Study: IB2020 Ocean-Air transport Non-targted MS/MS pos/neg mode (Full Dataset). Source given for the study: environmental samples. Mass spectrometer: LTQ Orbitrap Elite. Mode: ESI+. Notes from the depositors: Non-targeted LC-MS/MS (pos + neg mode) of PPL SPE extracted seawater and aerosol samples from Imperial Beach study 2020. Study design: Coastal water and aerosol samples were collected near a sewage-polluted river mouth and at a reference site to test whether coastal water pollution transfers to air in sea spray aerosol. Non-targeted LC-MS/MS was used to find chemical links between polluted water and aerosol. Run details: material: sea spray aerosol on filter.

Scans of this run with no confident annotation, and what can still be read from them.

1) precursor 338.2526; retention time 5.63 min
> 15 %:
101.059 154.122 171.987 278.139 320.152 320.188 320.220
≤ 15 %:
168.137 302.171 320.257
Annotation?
Best ion formula, uncertain: C16H36NO6+. This ion alone may not settle the call.

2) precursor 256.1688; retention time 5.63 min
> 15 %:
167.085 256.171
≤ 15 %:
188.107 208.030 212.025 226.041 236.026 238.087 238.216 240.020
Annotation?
Ranked ion formulas (unconfirmed): C17H22NO+ 0.34. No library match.

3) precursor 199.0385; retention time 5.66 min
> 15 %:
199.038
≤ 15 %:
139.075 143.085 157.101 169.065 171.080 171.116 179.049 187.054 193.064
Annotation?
No confident formula. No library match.
